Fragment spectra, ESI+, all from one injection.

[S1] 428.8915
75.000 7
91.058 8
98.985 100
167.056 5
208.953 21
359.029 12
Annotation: Tentatively Tris(1,3-dichloro-2-propyl) phosphate, O=P(OC(CCl)CCl)(OC(CCl)CCl)OC(CCl)CCl (C9H15Cl6O4P, [M+H]+). Retention time: 0.8 min.

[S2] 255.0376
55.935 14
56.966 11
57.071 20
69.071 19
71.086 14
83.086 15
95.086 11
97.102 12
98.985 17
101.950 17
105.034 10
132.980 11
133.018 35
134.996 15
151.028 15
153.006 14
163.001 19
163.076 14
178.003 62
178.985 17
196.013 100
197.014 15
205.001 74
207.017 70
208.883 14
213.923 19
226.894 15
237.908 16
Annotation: Reads as metal adduct ion. Estimated probability 0.55. Retention time: 0.8 min.

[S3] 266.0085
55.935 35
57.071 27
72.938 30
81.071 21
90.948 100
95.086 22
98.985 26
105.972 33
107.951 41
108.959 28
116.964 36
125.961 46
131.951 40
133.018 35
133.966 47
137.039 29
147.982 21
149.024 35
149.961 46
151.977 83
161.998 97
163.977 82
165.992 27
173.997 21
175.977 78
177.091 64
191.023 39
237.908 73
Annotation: Reads as inorganic or metal-containing ion. Estimated probability 0.80. Retention time: 0.8 min.

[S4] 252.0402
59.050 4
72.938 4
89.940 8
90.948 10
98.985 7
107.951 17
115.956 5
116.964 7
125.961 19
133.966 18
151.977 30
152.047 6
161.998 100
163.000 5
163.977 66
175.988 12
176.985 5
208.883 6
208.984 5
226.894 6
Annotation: Reads as inorganic or metal-containing ion. Estimated probability 0.80. Retention time: 0.8 min.

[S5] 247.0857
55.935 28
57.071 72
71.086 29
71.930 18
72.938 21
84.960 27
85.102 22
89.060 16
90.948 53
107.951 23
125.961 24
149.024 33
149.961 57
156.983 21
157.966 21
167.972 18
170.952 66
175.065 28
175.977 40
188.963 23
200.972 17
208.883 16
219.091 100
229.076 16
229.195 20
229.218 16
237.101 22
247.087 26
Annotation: Likely iron adduct ion: FeC7H19N4O2+. Estimated probability 0.78. Retention time: 0.8 min.

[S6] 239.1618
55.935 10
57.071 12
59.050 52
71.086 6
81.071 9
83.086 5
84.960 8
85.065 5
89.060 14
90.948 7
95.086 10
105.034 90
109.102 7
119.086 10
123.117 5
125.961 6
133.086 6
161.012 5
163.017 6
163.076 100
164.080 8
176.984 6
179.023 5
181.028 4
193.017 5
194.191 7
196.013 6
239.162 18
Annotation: Best ion formula, uncertain: C12H24NaO3+. The call may need more than this one scan. Retention time: 0.8 min.

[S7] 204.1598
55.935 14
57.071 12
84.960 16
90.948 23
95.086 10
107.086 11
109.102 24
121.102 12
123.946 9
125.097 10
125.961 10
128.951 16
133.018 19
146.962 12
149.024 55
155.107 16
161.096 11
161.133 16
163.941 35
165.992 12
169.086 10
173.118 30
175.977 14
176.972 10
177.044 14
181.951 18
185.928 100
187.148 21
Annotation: C10H22NO3+; most likely C10H18O3 as [M+NH4]+. No structure assigned. Retention time: 0.8 min.

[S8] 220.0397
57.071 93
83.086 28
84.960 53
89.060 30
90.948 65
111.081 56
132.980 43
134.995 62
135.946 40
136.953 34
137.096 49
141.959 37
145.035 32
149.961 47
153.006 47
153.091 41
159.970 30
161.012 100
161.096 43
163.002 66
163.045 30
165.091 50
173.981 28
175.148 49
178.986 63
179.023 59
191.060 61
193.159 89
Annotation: By mass alone: 89.060 C4H9O2+, 83.086 C6H11+, 57.071 C4H9+. Possible markers: 89.060 (polyethylene glycol unit). No confident formula. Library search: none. Retention time: 0.8 min.

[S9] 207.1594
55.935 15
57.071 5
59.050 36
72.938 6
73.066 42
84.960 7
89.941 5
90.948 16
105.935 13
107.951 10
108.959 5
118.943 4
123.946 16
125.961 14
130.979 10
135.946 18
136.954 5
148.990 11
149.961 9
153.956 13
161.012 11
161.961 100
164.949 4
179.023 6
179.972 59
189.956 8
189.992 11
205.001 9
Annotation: C10H23O4+; most likely C10H22O4 as [M+H]+. No structure assigned. Some main peaks are unassigned, so the spectrum may be mixed. Retention time: 0.8 min.

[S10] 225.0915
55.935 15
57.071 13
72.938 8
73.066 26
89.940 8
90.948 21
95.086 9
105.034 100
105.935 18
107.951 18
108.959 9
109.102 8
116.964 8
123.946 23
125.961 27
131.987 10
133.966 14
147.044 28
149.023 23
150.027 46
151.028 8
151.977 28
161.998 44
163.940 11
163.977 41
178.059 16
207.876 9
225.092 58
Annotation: C15H13O2+; most likely C15H12O2 as [M+H]+. No structure assigned. Some main peaks are unassigned, so the spectrum may be mixed. Retention time: 0.8 min.

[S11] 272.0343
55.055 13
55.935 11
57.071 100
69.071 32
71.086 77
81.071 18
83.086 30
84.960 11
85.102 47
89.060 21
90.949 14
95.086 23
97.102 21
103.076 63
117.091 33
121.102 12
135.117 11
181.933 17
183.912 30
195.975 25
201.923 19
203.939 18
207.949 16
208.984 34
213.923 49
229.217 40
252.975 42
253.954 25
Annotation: By mass alone: 81.071 C6H9+, 71.086 C5H11+, 69.071 C5H9+, 57.071 C4H9+, 55.055 C4H7+. No confident formula. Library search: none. Retention time: 0.8 min.

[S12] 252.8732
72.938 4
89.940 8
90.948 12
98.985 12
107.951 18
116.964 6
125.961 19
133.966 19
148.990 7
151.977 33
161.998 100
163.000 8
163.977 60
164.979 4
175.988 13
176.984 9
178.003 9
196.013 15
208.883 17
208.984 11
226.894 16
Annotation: Reads as inorganic or metal-containing ion. Estimated probability 0.80. Retention time: 0.8 min.

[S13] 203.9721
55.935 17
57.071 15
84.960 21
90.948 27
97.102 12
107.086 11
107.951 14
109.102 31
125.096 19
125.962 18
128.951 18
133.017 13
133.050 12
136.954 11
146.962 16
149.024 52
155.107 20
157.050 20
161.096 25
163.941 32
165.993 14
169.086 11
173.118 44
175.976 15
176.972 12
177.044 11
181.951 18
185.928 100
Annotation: Likely iron adduct ion: FeC5H8O5+. Estimated probability 0.92. Retention time: 0.8 min.

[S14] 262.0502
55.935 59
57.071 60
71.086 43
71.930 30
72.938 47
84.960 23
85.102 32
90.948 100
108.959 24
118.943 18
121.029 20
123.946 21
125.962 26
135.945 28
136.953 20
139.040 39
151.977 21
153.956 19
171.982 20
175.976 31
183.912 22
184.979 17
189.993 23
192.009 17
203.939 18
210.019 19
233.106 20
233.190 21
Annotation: Reads as inorganic or metal-containing ion. Estimated probability 0.80. Retention time: 0.8 min.

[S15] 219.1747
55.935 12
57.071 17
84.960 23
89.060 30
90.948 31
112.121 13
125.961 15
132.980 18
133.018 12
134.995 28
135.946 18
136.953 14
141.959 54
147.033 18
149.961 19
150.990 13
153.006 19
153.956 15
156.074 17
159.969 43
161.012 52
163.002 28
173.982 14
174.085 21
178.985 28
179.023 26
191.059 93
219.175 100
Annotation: Best ion formula, uncertain: C15H23O+. The call may need more than this one scan. Some main peaks are unassigned, so the spectrum may be mixed. Retention time: 0.8 min.

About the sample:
Source given for the study: environmental samples
Material: fracking fluid
Method: amino acid targeted analysis
Study: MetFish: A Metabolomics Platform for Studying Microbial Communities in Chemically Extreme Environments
